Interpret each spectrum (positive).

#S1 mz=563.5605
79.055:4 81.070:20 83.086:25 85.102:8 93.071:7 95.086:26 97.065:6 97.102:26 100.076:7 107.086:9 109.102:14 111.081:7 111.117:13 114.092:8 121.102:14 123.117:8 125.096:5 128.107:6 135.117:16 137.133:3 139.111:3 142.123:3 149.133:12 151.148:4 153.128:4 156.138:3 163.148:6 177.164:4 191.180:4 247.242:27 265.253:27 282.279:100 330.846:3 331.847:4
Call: Small ions: 163.148 C12H19+, 149.133 C11H17+, 135.117 C10H15+, 128.107 C7H14NO+, 125.096 C8H13O+, 123.117 C9H15+, 121.102 C9H13+, 114.092 C6H12NO+, 111.117 C8H15+, 111.081 C7H11O+, 109.102 C8H13+, 107.086 C8H11+, 100.076 C5H10NO+, 97.102 C7H13+, 97.065 C6H9O+, 95.086 C7H11+, 93.071 C7H9+, 85.102 C6H13+, 83.086 C6H11+, 81.070 C6H9+. No confident formula. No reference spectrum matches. tR 7.1 min.

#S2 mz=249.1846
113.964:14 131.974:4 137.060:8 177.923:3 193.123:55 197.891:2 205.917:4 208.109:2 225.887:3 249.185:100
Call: Ion formula probably C16H25O2+. (p = 0.63). tR 6.6 min.
Fragment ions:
137.060: C8H9O2+
193.123: C12H17O2+ loss of C4H8
249.185: C16H25O2+ (precursor)

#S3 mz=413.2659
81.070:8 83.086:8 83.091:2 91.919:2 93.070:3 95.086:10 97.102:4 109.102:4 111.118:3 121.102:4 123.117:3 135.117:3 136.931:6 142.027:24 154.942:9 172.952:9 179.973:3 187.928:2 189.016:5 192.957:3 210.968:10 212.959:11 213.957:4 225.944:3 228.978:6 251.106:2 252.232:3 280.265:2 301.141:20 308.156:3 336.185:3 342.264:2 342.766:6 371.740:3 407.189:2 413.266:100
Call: Ion formula probably C24H38NaO4+. (p = 0.68). tR 7.8 min.
Candidates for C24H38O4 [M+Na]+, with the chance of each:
Diisooctyl phthalate, CC(C)CCCCCOC(=O)c1ccccc1C(=O)OCCCCCC(C)C (0.11)
none of these (0.89)
Fragment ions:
81.070: C6H9+
83.086: C6H11+
93.070: C7H9+
95.086: C7H11+
97.102: C7H13+
109.102: C8H13+
111.118: C8H15+
121.102: C9H13+
123.117: C9H15+
135.117: C10H15+
142.027: C6H6O4+•
189.016: C8H6NaO4+
301.141: C16H22NaO4+
413.266: C24H38NaO4+ (precursor)

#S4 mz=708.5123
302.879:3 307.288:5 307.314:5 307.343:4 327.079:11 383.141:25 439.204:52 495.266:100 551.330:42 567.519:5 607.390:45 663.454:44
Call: Neutral losses: C2H7N to 663.454. Ranked ion formulas (unconfirmed): C44H71NO4P+ (score 0.17, explains 83%). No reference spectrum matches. tR 6.9 min.

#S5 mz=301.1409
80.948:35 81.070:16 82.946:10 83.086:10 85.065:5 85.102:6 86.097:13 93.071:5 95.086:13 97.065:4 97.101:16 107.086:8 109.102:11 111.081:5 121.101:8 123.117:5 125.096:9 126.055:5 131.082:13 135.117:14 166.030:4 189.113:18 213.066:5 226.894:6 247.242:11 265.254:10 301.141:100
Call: Small ions: 135.117 C10H15+, 131.082 C5H11N2O2+, 126.055 C6H8NO2+, 125.096 C8H13O+, 123.117 C9H15+, 121.101 C9H13+, 111.081 C7H11O+, 109.102 C8H13+, 107.086 C8H11+, 97.101 C7H13+, 97.065 C6H9O+, 95.086 C7H11+, 93.071 C7H9+, 86.097 C5H12N+, 85.102 C6H13+, 85.065 C5H9O+, 83.086 C6H11+, 81.070 C6H9+. Commonly read as 86.097 (leucine or isoleucine immonium), though other structures fit. No confident formula. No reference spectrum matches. tR 6.7 min.

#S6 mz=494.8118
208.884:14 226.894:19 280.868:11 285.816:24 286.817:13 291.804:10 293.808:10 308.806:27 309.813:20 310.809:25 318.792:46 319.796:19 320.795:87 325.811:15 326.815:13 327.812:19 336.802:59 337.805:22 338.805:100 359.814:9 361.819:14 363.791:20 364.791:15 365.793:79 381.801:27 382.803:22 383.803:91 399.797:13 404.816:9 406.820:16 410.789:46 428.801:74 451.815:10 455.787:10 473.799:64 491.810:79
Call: Reads as inorganic or metal-containing ion. (p = 0.80). tR 7.1 min.

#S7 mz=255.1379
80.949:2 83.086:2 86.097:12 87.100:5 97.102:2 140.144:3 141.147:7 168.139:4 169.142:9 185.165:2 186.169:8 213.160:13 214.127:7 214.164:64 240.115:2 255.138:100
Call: Small ions: 140.144 C9H18N+, 86.097 C5H12N+. Commonly read as 86.097 (leucine or isoleucine immonium), though other structures fit. No confident formula. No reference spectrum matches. tR 6.9 min.

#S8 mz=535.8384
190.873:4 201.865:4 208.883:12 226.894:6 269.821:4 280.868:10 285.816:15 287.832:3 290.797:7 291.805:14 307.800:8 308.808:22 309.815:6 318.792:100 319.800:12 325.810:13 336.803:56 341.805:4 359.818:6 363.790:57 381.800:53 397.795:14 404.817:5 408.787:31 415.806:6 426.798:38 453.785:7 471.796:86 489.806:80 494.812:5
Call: Reads as inorganic or metal-containing ion. (p = 0.80). tR 7.1 min.

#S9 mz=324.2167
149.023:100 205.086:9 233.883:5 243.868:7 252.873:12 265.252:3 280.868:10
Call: C18H30NO4+; most likely C18H26O4 as [M+NH4]+. No structure assigned. Likely class: Benzene and substituted derivatives. (p = 0.91). tR 6.7 min.
Candidates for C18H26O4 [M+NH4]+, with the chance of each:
1-O-butyl 2-O-hexyl benzene-1,2-dicarboxylate, CCCCCCOC(=O)c1ccccc1C(=O)OCCCC (0.12)
none of these (0.88)
Fragment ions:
149.023: C8H5O3+

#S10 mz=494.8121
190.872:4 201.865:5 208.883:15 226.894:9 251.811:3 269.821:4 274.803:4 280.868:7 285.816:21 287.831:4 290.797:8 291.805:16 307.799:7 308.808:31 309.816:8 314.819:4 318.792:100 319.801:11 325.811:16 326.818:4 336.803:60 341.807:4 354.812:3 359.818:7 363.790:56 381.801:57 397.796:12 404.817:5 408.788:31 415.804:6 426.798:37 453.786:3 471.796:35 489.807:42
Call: Reads as inorganic or metal-containing ion. (p = 0.80). tR 7.7 min.

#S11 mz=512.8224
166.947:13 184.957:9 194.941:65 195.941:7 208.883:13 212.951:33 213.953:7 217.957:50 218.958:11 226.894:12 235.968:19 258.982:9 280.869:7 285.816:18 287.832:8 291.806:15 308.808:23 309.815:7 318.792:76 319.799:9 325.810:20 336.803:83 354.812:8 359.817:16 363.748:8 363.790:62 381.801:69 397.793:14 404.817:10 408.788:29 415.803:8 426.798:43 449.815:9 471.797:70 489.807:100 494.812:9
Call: Reads as inorganic or metal-containing ion. (p = 0.80). tR 6.7 min.

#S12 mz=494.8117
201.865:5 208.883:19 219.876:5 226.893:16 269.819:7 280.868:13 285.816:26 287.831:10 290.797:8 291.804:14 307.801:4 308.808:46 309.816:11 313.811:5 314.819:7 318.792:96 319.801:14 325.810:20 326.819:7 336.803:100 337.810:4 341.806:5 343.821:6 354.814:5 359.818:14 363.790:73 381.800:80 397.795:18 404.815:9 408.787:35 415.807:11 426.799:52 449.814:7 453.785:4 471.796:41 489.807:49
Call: Reads as inorganic or metal-containing ion. (p = 0.80). tR 6.7 min.

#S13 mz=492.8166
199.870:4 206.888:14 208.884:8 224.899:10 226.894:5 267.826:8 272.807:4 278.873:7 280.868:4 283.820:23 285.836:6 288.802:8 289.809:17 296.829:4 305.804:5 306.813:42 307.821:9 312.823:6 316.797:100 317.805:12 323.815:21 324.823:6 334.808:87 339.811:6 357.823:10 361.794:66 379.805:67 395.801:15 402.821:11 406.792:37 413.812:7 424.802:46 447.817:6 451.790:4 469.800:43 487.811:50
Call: Reads as inorganic or metal-containing ion. (p = 0.80). tR 7.2 min.

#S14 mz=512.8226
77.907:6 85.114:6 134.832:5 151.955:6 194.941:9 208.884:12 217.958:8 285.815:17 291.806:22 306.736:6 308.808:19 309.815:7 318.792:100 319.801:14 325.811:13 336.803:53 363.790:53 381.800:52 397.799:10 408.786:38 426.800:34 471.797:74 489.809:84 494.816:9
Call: Reads as inorganic or metal-containing ion. (p = 0.80). tR 7.6 min.

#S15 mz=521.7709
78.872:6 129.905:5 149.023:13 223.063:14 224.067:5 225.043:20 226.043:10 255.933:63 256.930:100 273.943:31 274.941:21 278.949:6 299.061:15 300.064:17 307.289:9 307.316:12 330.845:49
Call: Reads as inorganic or metal-containing ion. (p = 0.80). tR 7.6 min.

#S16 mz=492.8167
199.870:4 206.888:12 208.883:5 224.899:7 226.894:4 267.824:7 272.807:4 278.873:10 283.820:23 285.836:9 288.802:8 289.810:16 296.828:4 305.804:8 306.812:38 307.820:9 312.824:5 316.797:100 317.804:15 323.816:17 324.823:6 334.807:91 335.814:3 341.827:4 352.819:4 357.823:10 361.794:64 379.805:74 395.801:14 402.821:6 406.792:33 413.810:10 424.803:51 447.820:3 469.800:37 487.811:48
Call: Reads as inorganic or metal-containing ion. (p = 0.80). tR 7.7 min.

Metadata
Organism or sample type: Alteromonas
MS platform: Q Exactive
Genotype: wild type
Method: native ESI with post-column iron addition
Medium: iron-free medium
Extract: PPL SPE, not acidified
Study: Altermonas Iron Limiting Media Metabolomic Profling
